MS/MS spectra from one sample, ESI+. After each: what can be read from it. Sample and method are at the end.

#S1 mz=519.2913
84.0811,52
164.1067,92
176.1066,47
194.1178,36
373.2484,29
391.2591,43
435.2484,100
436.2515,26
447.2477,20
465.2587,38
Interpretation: Best ion formula, uncertain: C24H43N2O10+. Estimated probability 0.69. tR 4.1 min.
Peaks:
  84.0811 = C5H10N+
  164.1067 = C10H14NO+
  176.1066 = C11H14NO+
  194.1178 = C11H16NO2+
  373.2484 = C22H33N2O3+
  391.2591 = C22H35N2O4+
  435.2484 = C23H35N2O6+ loss of CH8O4
  447.2477 = C24H35N2O6+ loss of H8O4
  465.2587 = C24H37N2O7+ loss of 3 H2O

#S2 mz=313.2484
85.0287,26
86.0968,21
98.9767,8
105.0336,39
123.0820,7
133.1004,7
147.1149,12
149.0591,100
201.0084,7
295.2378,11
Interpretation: Losses from the precursor: H2O to 295.2378. Fragments with one fitting formula: 85.0287 C4H5O2+. Formula: undetermined. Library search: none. tR 4.2 min.

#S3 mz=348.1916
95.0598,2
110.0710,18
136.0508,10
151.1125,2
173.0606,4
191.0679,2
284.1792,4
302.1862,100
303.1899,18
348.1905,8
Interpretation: Best ion formula, uncertain: C18H26N3O4+. Estimated probability 0.72. tR 4.2 min.
Peaks:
  110.0710 = C5H8N3+
  136.0508 = C6H6N3O+
  302.1862 = C17H24N3O2+ loss of CH2O2
  348.1905 = C18H26N3O4+ precursor

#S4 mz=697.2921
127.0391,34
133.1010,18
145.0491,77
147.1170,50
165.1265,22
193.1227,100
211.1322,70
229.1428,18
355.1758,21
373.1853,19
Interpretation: Best ion formula, uncertain: C30H49O18+. Estimated probability 0.50. tR 4.2 min.
Peaks:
  127.0391 = C6H7O3+
  133.1010 = C10H13+
  145.0491 = C6H9O4+
  147.1170 = C11H15+
  165.1265 = C11H17O+
  193.1227 = C12H17O2+
  211.1322 = C12H19O3+
  229.1428 = C12H21O4+
  373.1853 = C18H29O8+

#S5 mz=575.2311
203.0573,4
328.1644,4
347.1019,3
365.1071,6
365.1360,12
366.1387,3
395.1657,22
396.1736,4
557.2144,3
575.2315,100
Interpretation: Best ion formula, uncertain: C24H40NaO14+. A better scan would help confirm this. tR 4.3 min.

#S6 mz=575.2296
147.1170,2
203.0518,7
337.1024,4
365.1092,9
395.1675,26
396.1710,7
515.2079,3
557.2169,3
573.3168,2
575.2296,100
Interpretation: Best ion formula, uncertain: C24H40NaO14+. Estimated probability 0.72. tR 4.3 min.
Peaks:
  147.1170 = C11H15+
  203.0518 = C6H12NaO6+
  395.1675 = C18H28NaO8+
  515.2079 = C22H36NaO12+ loss of C2H4O2
  575.2296 = C24H40NaO14+ precursor

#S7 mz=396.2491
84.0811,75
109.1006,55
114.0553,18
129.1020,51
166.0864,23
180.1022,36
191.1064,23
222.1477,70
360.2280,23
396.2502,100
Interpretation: Ion C20H34N3O5+, likely [M+H]+ of C20H33N3O5; structure open. Class: Carboxylic acids and derivatives. Estimated probability 0.84. tR 4.4 min.
Peaks:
  84.0811 = C5H10N+
  109.1006 = C8H13+
  114.0553 = C5H8NO2+
  129.1020 = C6H13N2O+
  166.0864 = C9H12NO2+
  180.1022 = C10H14NO2+
  191.1064 = C12H15O2+
  222.1477 = C13H20NO2+
  360.2280 = C20H30N3O3+ loss of 2 H2O
  396.2502 = C20H34N3O5+ precursor

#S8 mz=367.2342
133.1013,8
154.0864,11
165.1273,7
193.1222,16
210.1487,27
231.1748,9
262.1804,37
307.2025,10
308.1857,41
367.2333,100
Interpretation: Fragments with one fitting formula: 165.1273 C11H17O+, 154.0864 C8H12NO2+, 133.1013 C10H13+. Ranked ion formulas (unconfirmed): C18H31N4O4+ 0.11. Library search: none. tR 4.4 min.

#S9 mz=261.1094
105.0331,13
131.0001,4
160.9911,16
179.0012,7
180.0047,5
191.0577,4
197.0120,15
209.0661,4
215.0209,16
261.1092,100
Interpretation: Composition C13H18NaO4+; not identified further. This ion alone may not settle the call. tR 4.5 min.

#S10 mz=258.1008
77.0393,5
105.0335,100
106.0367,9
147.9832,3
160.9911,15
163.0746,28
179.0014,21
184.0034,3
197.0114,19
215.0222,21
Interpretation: Probably not a sample metabolite as such: calcium adduct ion, CaC10H20NO4+. Estimated probability 0.52. tR 4.5 min.

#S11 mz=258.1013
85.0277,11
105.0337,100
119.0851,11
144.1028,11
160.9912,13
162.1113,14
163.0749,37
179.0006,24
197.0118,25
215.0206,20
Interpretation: Fragments with one fitting formula: 119.0851 C9H11+. Formula: undetermined. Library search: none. tR 4.5 min.

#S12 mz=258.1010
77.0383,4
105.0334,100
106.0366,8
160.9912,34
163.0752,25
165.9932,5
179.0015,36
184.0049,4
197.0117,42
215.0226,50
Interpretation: Probably not a sample metabolite as such: calcium adduct ion, CaC10H20NO4+. Estimated probability 0.52. tR 4.6 min.

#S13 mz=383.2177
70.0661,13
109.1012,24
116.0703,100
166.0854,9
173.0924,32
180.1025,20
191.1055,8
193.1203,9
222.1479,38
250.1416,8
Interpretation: Ion C19H31N2O6+, likely [M+H]+ of C19H30N2O6; structure open. Estimated probability 0.88. tR 4.7 min.
Peaks:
  109.1012 = C8H13+
  116.0703 = C5H10NO2+
  166.0854 = C9H12NO2+
  173.0924 = C7H13N2O3+
  180.1025 = C10H14NO2+
  191.1055 = C12H15O2+
  222.1479 = C13H20NO2+

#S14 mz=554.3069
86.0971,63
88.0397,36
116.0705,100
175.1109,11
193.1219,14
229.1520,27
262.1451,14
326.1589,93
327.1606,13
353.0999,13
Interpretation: Fragments with one fitting formula: 116.0705 C5H10NO2+, 88.0397 C3H6NO2+. Formula: undetermined. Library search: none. tR 5.2 min.

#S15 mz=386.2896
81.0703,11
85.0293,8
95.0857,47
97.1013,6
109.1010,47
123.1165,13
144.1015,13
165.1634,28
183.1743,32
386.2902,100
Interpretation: Ion C21H40NO5+, likely [M+H]+ of C21H39NO5; structure open. Estimated probability 0.85. tR 5.2 min.
Peaks:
  81.0703 = C6H9+
  95.0857 = C7H11+
  97.1013 = C7H13+
  109.1010 = C8H13+
  123.1165 = C9H15+
  144.1015 = C7H14NO2+
  165.1634 = C12H21+
  183.1743 = C12H23O+
  386.2902 = C21H40NO5+ precursor

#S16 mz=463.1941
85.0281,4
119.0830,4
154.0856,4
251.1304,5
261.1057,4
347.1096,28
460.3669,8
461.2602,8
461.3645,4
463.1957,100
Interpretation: Ion C22H32NaO9+, likely [M+Na]+ of C22H32O9; structure open. A better scan would help confirm this. Estimated probability 0.83. tR 5.3 min.
Peaks:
  85.0281 = C4H5O2+
  347.1096 = C16H20NaO7+
  463.1957 = C22H32NaO9+ precursor

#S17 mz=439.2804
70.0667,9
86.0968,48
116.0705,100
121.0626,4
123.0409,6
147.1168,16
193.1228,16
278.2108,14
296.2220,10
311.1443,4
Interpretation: Best ion formula, uncertain: C23H39N2O6+. Estimated probability 0.86. tR 5.4 min.
Peaks:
  86.0968 = C5H12N+
  116.0705 = C5H10NO2+
  147.1168 = C11H15+
  193.1228 = C12H17O2+
  278.2108 = C17H28NO2+
  296.2220 = C17H30NO3+
Chance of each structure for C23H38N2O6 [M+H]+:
  0.17 CCC(C)C(NC(=O)CC1CCC(=O)C1CCCCCO)C(=O)N1CCCC1C(=O)O (in silico)
  0.83 other

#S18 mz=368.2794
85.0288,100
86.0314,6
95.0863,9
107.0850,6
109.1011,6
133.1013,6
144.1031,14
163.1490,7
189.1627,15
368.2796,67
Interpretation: Composition C21H38NO4+; not identified further. A better scan would help confirm this. Estimated probability 0.98. tR 5.4 min.
Peaks:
  85.0288 = C4H5O2+
  95.0863 = C7H11+
  107.0850 = C8H11+
  109.1011 = C8H13+
  133.1013 = C10H13+
  189.1627 = C14H21+
  368.2796 = C21H38NO4+ precursor

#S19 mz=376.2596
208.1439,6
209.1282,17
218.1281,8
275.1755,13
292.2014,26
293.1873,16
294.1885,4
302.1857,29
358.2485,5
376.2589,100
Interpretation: [M+H]+ of C21H33N3O3; best candidate, uncertain: CC(C)(C)C(=O)Nc1cc(NC(=O)C(C)(C)C)cc(NC(=O)C(C)(C)C)c1. Class: Benzene and substituted derivatives. Estimated probability 0.70. tR 5.5 min.
Peaks:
  208.1439 = C11H18N3O+
  209.1282 = C11H17N2O2+
  218.1281 = C12H16N3O+
  275.1755 = C16H23N2O2+
  292.2014 = C16H26N3O2+ loss of C5H8O
  293.1873 = C19H23N3+•
  302.1857 = C17H24N3O2+ loss of C4H10O
  358.2485 = C21H32N3O2+ loss of H2O
  376.2589 = C21H34N3O3+ precursor
Chance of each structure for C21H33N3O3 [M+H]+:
  0.70 CC(C)(C)C(=O)Nc1cc(NC(=O)C(C)(C)C)cc(NC(=O)C(C)(C)C)c1
  0.30 other

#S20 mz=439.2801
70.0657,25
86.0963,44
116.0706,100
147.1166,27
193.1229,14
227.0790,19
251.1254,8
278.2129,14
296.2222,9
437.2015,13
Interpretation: Best ion formula, uncertain: C23H39N2O6+. Estimated probability 0.86. tR 5.6 min.
Peaks:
  70.0657 = C4H8N+
  86.0963 = C5H12N+
  116.0706 = C5H10NO2+
  147.1166 = C11H15+
  193.1229 = C12H17O2+
  227.0790 = C10H13NO5+•
  296.2222 = C17H30NO3+
Chance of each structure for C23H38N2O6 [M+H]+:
  0.17 CCC(C)C(NC(=O)CC1CCC(=O)C1CCCCCO)C(=O)N1CCCC1C(=O)O (in silico)
  0.83 other

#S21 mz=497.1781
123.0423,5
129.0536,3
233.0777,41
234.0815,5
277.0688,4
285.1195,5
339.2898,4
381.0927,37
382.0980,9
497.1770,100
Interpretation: Composition C25H30NaO9+; not identified further. A better scan would help confirm this. tR 5.6 min.

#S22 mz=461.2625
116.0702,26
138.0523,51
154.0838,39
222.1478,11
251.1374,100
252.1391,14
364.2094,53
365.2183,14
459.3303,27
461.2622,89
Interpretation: Ion C23H38N2NaO6+, likely [M+Na]+ of C23H38N2O6; structure open. Estimated probability 0.93. tR 5.7 min.
Peaks:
  116.0702 = C5H10NO2+
  138.0523 = C5H9NNaO2+
  154.0838 = C6H13NNaO2+
  222.1478 = C13H20NO2+
  364.2094 = C18H31NNaO5+ loss of C5H7NO
  365.2183 = C20H31NO5+•
  461.2622 = C23H38N2NaO6+ precursor

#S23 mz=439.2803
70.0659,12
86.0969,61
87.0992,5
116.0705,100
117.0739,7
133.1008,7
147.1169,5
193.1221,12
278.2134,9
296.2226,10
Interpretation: Ion C23H39N2O6+, likely [M+H]+ of C23H38N2O6; structure open. Estimated probability 0.70. tR 5.7 min.
Peaks:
  70.0659 = C4H8N+
  86.0969 = C5H12N+
  116.0705 = C5H10NO2+
  133.1008 = C10H13+
  147.1169 = C11H15+
  193.1221 = C12H17O2+
  296.2226 = C17H30NO3+
Chance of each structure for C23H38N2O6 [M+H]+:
  0.17 CCC(C)C(NC(=O)CC1CCC(=O)C1CCCCCO)C(=O)N1CCCC1C(=O)O (in silico)
  0.83 other

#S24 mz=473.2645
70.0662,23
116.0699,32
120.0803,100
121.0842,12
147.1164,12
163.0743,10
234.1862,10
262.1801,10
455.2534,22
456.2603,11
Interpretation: Ion C26H37N2O6+, likely [M+H]+ of C26H36N2O6; structure open. Estimated probability 0.85. tR 5.7 min.
Peaks:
  116.0699 = C5H10NO2+
  120.0803 = C8H10N+
  147.1164 = C11H15+
  163.0743 = C10H11O2+
  262.1801 = C16H24NO2+
  455.2534 = C26H35N2O5+ loss of H2O
  456.2603 = C26H36N2O5+•

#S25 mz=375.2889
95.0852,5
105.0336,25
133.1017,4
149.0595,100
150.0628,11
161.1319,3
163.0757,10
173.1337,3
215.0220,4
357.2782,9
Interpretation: Ion C24H39O3+, likely [M+H]+ of C24H38O3; structure open. Estimated probability 0.72. tR 5.9 min.
Peaks:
  95.0852 = C7H11+
  105.0336 = C7H5O+
  149.0595 = C9H9O2+
  163.0757 = C10H11O2+
  357.2782 = C24H37O2+ loss of H2O

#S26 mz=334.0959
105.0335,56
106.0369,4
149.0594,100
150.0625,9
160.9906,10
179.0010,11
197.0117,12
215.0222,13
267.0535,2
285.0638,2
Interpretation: Ranked ion formulas (unconfirmed): C13H20NO7S+ 0.11. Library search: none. tR 5.9 min.

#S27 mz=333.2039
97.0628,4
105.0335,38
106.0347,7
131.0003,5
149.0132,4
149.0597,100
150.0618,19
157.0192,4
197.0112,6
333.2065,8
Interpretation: Ion C18H30NaO4+, likely [M+Na]+ of C18H30O4; structure open. This ion alone may not settle the call. Estimated probability 0.83. tR 6.2 min.
Peaks:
  97.0628 = C4H10NaO+
  105.0335 = C7H5O+
  149.0597 = C9H9O2+
  333.2065 = C18H30NaO4+ precursor

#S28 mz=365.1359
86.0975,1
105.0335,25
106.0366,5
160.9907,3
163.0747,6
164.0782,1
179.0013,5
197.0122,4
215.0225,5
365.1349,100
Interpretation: [M+Na]+ of C20H22O5; best candidate, uncertain: Di(propylene glycol) dibenzoate, CC(COCC(C)OC(=O)c1ccccc1)OC(=O)c1ccccc1. Class: Benzene and substituted derivatives. Estimated probability 0.55. tR 6.5 min.
Peaks:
  105.0335 = C7H5O+
  163.0747 = C10H11O2+
  365.1349 = C20H22NaO5+ precursor
Chance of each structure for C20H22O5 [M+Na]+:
  0.55 Di(propylene glycol) dibenzoate, CC(COCC(C)OC(=O)c1ccccc1)OC(=O)c1ccccc1
  0.16 2-(2-benzoyloxypropoxy)propyl benzoate, CC(COC(=O)c1ccccc1)OCC(C)OC(=O)c1ccccc1
  0.07 2-(1-benzoyloxypropan-2-yloxy)propyl benzoate, CC(COC(=O)c1ccccc1)OC(C)COC(=O)c1ccccc1
  0.22 other

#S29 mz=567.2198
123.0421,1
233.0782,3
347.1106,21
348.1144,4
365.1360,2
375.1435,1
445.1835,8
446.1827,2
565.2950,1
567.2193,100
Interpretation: Ion C29H36NaO10+, likely [M+Na]+ of C29H36O10; structure open. Estimated probability 0.81. tR 6.9 min.
Peaks:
  123.0421 = C5H8NaO2+
  233.0782 = C11H14NaO4+
  347.1106 = C16H20NaO7+
  365.1360 = C20H22NaO5+
  375.1435 = C20H23O7+
  445.1835 = C22H30NaO8+
  567.2193 = C29H36NaO10+ precursor

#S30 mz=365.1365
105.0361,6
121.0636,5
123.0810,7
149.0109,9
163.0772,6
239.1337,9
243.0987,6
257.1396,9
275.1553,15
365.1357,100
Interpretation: Best ion formula, uncertain: C20H22NaO5+. This ion alone may not settle the call. tR 7.0 min.

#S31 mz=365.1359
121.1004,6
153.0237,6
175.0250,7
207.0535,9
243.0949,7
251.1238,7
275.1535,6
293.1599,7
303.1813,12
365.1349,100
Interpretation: Composition C20H22NaO5+; not identified further. This ion alone may not settle the call. tR 7.0 min.

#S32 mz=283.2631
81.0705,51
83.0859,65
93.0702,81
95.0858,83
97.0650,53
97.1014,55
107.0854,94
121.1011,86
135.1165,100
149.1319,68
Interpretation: Ion C18H35O2+, likely [M+H]+ of C18H34O2; structure open. Class: Fatty Acyls. Estimated probability 0.86. tR 7.1 min.
Peaks:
  81.0705 = C6H9+
  83.0859 = C6H11+
  93.0702 = C7H9+
  95.0858 = C7H11+
  97.0650 = C6H9O+
  97.1014 = C7H13+
  107.0854 = C8H11+
  121.1011 = C9H13+
  135.1165 = C10H15+
  149.1319 = C11H17+

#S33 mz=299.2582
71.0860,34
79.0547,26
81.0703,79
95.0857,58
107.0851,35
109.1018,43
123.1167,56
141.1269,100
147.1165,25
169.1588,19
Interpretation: [M+H]+ of C18H34O3; best candidate, uncertain: 10-Oxooctadecanoic acid, CCCCCCCCC(=O)CCCCCCCCC(=O)O. Class: Fatty Acyls. Estimated probability 0.65. tR 7.3 min.
Peaks:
  71.0860 = C5H11+
  79.0547 = C6H7+
  81.0703 = C6H9+
  95.0857 = C7H11+
  107.0851 = C8H11+
  109.1018 = C8H13+
  123.1167 = C9H15+
  141.1269 = C9H17O+
  147.1165 = C11H15+
  169.1588 = C11H21O+
Chance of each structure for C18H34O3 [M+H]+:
  0.65 10-Oxooctadecanoic acid, CCCCCCCCC(=O)CCCCCCCCC(=O)O
  0.35 other

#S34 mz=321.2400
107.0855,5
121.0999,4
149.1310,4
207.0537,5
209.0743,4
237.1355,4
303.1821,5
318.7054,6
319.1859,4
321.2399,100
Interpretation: Composition C18H34NaO3+; not identified further. This ion alone may not settle the call. tR 7.3 min.

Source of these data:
Organism: Homo sapiens
Instrument: maXis
Clinical group: preterm infant
Material: infant stool
Method: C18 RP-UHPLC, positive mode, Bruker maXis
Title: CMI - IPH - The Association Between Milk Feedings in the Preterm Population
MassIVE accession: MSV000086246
